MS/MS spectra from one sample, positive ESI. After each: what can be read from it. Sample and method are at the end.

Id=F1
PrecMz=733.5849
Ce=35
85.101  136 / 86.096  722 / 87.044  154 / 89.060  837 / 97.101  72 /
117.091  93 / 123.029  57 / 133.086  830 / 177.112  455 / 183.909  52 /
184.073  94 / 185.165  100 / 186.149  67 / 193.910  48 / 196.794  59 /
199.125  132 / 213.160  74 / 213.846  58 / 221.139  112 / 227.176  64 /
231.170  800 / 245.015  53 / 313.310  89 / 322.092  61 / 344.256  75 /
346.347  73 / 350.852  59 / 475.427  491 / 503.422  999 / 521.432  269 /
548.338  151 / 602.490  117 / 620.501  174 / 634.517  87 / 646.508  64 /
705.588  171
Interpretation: Low-mass fragments fit 117.091 C6H13O2+, 97.101 C7H13+, 89.060 C4H9O2+, 87.044 C4H7O2+, 86.096 C5H12N+, 85.101 C6H13+. Possible markers: 89.060 (polyethylene glycol unit). No formula scored well. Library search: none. The spectrum may be mixed. RT 315 s.

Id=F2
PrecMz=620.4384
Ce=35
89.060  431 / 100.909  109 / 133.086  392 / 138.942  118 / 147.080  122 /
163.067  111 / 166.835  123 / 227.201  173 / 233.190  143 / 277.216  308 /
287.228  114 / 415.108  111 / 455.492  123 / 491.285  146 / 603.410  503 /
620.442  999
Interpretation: Precursor loses NH3 to 603.410. Low-mass fragments fit 89.060 C4H9O2+. Possible markers: 89.060 (polyethylene glycol unit). No formula scored well. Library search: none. RT 312 s.

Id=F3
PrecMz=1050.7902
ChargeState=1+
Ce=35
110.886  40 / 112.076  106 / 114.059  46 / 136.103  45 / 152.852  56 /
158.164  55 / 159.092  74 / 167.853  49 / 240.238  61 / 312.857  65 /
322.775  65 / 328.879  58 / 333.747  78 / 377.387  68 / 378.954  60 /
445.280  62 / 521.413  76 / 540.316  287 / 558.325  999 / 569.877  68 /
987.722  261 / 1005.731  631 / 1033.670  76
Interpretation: Precursor loses C2H7N to 1005.731. Low-mass fragments fit 159.092 C10H11N2+, 112.076 C6H10NO+. No formula scored well. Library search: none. RT 316 s.

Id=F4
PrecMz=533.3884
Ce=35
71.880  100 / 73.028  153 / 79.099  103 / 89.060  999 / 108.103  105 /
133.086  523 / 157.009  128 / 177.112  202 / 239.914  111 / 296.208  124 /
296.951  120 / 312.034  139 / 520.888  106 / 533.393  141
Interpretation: Low-mass fragments fit 89.060 C4H9O2+, 73.028 C3H5O2+. Possible markers: 89.060 (polyethylene glycol unit). No formula scored well. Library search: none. The spectrum may be mixed. RT 313 s.

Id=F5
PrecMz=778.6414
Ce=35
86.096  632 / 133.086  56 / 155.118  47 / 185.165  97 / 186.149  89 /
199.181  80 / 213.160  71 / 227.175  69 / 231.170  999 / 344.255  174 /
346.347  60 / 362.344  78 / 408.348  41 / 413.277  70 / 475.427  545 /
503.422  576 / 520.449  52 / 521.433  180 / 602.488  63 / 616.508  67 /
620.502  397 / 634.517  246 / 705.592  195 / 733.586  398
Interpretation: Low-mass fragments fit 86.096 C5H12N+. Possible markers: 86.096 (leucine or isoleucine immonium). No formula scored well. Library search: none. RT 316 s.

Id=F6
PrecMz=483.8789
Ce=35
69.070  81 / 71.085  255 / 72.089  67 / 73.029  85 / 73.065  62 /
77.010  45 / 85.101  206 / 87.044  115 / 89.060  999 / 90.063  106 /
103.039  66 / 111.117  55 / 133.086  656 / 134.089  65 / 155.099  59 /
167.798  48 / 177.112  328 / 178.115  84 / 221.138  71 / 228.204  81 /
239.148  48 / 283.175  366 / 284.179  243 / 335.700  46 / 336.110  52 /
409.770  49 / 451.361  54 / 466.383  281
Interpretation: Low-mass fragments fit 111.117 C8H15+, 103.039 C4H7O3+, 89.060 C4H9O2+, 87.044 C4H7O2+, 85.101 C6H13+, 73.065 C4H9O+, 73.029 C3H5O2+, 71.085 C5H11+, 69.070 C5H9+. Possible markers: 89.060 (polyethylene glycol unit). No formula scored well. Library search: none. The spectrum may be mixed. RT 313 s.

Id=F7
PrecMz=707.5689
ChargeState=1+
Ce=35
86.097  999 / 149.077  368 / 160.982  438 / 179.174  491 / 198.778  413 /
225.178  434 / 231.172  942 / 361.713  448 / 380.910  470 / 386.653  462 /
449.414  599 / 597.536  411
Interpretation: Tentative composition C40H75N4O6+. This ion alone may not settle the call. RT 315 s.

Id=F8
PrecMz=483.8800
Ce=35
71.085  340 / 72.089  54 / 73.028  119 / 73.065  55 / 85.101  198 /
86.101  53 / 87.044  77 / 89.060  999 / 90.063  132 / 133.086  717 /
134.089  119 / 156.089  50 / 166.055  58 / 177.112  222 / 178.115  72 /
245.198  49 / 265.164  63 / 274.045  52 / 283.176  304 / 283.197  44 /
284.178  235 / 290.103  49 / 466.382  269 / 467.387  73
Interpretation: Low-mass fragments fit 89.060 C4H9O2+, 87.044 C4H7O2+, 85.101 C6H13+, 73.065 C4H9O+, 73.028 C3H5O2+, 71.085 C5H11+. Possible markers: 89.060 (polyethylene glycol unit). No formula scored well. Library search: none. The spectrum may be mixed. RT 318 s.

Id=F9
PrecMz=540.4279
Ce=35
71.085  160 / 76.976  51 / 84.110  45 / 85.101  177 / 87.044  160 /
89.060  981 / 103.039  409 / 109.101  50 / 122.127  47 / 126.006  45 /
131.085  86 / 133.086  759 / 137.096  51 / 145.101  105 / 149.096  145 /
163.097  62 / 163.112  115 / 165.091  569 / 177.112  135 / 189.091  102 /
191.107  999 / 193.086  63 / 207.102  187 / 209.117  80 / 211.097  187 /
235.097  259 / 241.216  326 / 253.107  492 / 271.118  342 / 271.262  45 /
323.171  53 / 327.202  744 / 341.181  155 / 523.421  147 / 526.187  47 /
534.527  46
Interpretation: Low-mass fragments fit 165.091 C10H13O2+, 163.112 C11H15O+, 163.097 C7H15O4+, 149.096 C10H13O+, 145.101 C11H13+, 137.096 C9H13O+, 131.085 C10H11+, 103.039 C4H7O3+, 89.060 C4H9O2+, 87.044 C4H7O2+, 85.101 C6H13+, 71.085 C5H11+. Possible markers: 89.060 (polyethylene glycol unit). No formula scored well. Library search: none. The spectrum may be mixed. RT 316 s.

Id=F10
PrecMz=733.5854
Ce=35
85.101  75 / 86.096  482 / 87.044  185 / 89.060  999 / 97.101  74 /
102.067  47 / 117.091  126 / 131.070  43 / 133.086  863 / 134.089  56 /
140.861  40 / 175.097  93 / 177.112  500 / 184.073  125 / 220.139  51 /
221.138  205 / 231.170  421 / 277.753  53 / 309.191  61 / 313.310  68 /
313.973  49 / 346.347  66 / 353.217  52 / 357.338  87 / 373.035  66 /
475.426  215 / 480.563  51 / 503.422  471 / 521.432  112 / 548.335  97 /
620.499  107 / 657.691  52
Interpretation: Low-mass fragments fit 117.091 C6H13O2+, 97.101 C7H13+, 89.060 C4H9O2+, 87.044 C4H7O2+, 86.096 C5H12N+, 85.101 C6H13+. Possible markers: 89.060 (polyethylene glycol unit). No formula scored well. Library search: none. The spectrum may be mixed. RT 318 s.

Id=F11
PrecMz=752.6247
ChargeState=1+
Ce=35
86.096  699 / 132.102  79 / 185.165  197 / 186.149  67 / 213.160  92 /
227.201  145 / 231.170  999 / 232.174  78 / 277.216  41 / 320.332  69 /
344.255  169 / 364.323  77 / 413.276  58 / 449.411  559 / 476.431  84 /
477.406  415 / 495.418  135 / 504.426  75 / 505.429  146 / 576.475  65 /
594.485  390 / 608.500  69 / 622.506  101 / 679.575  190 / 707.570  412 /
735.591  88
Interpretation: Low-mass fragments fit 132.102 C6H14NO2+, 86.096 C5H12N+. Possible markers: 86.096 (leucine or isoleucine immonium). No formula scored well. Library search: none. RT 314 s.

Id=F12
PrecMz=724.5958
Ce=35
86.097  999 [C5H12N+] / 87.044  104 [C4H7O2+] / 89.060  168 / 133.087  154 / 144.909  70 /
185.166  80 [C10H21N2O+] / 186.150  84 / 188.940  65 / 213.161  131 / 231.172  892 [C14H21N3+•] /
344.256  153 / 357.983  74 / 364.323  101 / 381.129  103 / 407.183  82 /
439.205  77 / 449.415  596 / 477.410  374 / 493.252  79 / 495.421  226 /
508.541  90 / 511.264  87 / 528.065  76 / 567.328  90 / 594.490  599 /
608.506  132 / 623.386  143 / 661.443  117 / 679.455  229 / 679.579  235 /
707.575  378
Interpretation: C40H78N5O6+; most likely C40H74N4O6 as [M+NH4]+. No structure assigned. RT 314 s.
Structure candidates for C40H74N4O6 [M+NH4]+, most likely first: CC(C)CCCCCCCCCCCC1CC(=O)NC(CC(C)C)C(=O)NC(CC(C)C)C(=O)NC(CC(C)C)C(=O)NC(C(C)C)C(=O)O1 (in silico) 7%; CCCCCCCCCCCCCCC1CC(=O)NC(CC(C)C)C(=O)NC(CC(C)C)C(=O)NC(CC(C)C)C(=O)NC(C(C)C)C(=O)O1 (in silico) 3%; none of these 90%

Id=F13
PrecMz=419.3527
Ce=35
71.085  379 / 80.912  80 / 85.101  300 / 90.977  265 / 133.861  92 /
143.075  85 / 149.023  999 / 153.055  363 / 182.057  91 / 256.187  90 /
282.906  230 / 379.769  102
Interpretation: Tentative composition C27H47O3+. A better scan would help confirm this. RT 317 s.

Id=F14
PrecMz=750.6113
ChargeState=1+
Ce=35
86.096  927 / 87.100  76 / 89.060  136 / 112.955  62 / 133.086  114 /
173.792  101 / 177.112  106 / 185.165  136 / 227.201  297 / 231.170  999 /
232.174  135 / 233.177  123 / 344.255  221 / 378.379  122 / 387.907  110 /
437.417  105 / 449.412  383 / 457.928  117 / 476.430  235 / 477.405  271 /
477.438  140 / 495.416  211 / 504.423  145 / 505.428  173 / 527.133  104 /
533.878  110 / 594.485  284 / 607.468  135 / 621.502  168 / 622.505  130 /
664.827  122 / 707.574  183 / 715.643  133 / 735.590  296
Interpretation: Low-mass fragments fit 89.060 C4H9O2+, 86.096 C5H12N+. Possible markers: 86.096 (leucine or isoleucine immonium). No formula scored well. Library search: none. RT 317 s.

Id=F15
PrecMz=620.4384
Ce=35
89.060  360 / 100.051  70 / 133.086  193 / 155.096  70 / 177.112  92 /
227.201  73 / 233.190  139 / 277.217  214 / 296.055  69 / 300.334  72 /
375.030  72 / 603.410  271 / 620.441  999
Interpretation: Precursor loses NH3 to 603.410. Low-mass fragments fit 89.060 C4H9O2+. Possible markers: 89.060 (polyethylene glycol unit). No formula scored well. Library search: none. RT 317 s.

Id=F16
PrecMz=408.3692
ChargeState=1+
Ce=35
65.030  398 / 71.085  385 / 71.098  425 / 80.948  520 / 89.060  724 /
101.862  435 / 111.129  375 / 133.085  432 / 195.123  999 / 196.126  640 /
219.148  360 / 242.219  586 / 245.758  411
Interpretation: Tentative composition C22H50NO5+. A better scan would help confirm this. RT 317 s.

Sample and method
Organism: Homo sapiens
Instrument: Obitrap ID-X Tribrid
Material: tibial bone
Method: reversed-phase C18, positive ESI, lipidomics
Time: 834 days post-mortem
Decomposition stage: Skeletonised
Clinical group: deceased body donor
Data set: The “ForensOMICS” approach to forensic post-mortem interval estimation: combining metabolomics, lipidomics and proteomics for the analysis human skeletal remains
